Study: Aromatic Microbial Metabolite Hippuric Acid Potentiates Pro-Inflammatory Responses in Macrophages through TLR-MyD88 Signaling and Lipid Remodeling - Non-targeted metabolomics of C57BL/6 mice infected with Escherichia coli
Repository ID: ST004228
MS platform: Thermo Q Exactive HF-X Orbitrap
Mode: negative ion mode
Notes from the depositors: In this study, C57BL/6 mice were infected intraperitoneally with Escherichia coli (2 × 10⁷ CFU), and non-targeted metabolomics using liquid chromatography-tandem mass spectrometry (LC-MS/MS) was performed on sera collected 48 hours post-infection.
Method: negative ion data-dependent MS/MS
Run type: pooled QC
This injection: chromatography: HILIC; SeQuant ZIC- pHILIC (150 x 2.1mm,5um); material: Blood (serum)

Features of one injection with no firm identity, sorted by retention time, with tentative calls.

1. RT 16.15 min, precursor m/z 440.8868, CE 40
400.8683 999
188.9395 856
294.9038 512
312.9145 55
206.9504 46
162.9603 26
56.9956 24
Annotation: Reads as inorganic or metal-containing ion. (p = 0.80) The spectrum may be mixed.

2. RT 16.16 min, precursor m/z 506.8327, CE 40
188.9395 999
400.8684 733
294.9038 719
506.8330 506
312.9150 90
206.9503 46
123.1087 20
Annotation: Reads as inorganic or metal-containing ion. (p = 0.80)

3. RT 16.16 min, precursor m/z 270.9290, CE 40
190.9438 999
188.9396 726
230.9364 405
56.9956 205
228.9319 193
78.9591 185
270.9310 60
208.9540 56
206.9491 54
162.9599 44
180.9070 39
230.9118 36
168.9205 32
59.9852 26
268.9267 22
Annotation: Reads as inorganic or metal-containing ion. (p = 0.80)

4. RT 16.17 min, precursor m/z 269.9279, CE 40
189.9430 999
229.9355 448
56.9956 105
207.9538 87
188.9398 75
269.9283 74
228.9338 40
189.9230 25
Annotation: Reads as inorganic or metal-containing ion. (p = 0.80)

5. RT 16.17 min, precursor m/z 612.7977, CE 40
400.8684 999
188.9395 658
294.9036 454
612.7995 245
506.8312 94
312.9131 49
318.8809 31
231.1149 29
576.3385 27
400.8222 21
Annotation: Reads as inorganic or metal-containing ion. (p = 0.80)

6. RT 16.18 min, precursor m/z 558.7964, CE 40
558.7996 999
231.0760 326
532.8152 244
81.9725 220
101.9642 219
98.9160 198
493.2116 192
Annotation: Reads as inorganic or metal-containing ion. (p = 0.65)

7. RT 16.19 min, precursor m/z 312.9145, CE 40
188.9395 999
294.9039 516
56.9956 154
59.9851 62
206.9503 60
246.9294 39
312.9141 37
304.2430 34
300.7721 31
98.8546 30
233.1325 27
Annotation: Reads as inorganic or metal-containing ion. (p = 0.80)

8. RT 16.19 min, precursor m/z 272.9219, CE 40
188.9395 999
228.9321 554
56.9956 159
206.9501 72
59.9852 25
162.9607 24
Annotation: Reads as inorganic or metal-containing ion. (p = 0.80)

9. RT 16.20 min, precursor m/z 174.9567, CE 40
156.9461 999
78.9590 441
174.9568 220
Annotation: [M-H]- of CH6O6P2, probably Medronic acid, O=P(O)(O)CP(=O)(O)O. Class: Organic phosphonic acids and derivatives. (p = 0.81).
Possible structures for CH6O6P2 [M-H]- (probability): Medronic acid, O=P(O)(O)CP(=O)(O)O (0.81); not listed (0.19)
Peaks: 78.9590 O3P- metaphosphate; 156.9461 CH3O5P2-; 174.9568 precursor

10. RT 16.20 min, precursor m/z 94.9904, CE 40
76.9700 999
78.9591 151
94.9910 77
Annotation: Tentative composition CH4O3P-. Some main peaks are unassigned, so the spectrum may be mixed. The spectrum may be mixed.

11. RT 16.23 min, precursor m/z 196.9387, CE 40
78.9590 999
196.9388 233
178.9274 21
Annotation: [M+Na-2H]- of CH6O6P2, probably Medronic acid, O=P(O)(O)CP(=O)(O)O. Another ion of the same compound would help confirm this. (p = 0.76).
Peaks: 78.9590 O3P- metaphosphate; 196.9388 precursor

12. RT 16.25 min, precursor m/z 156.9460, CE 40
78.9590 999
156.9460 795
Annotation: Reads as inorganic or metal-containing ion. (p = 0.80)

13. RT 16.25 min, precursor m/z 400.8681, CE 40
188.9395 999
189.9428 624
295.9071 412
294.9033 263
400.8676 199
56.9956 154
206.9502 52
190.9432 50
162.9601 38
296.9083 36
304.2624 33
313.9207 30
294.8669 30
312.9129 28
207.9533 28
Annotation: Reads as inorganic or metal-containing ion. (p = 0.80)

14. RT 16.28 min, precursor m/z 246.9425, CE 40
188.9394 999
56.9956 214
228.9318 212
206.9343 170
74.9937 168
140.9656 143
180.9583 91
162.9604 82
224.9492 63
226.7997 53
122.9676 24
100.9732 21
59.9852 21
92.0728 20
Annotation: Reads as inorganic or metal-containing ion. (p = 0.80)

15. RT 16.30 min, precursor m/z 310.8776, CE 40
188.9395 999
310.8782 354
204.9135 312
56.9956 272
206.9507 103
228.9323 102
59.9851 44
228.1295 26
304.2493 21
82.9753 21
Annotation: Reads as inorganic or metal-containing ion. (p = 0.80)

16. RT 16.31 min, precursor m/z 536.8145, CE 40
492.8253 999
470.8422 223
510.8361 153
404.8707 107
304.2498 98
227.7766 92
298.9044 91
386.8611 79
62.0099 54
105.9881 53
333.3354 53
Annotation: Reads as inorganic or metal-containing ion. (p = 0.80)

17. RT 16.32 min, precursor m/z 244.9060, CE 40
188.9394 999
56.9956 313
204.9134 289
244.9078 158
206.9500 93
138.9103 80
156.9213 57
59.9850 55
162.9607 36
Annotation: Reads as inorganic or metal-containing ion. (p = 0.80)

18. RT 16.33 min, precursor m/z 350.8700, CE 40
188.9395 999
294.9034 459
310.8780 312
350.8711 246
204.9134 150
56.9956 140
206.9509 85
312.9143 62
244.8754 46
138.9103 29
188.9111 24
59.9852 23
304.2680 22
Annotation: Reads as inorganic or metal-containing ion. (p = 0.80)

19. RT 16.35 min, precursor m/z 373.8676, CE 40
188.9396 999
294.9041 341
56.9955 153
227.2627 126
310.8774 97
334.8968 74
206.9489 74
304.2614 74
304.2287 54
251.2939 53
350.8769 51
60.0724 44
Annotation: Reads as inorganic or metal-containing ion. (p = 0.65)
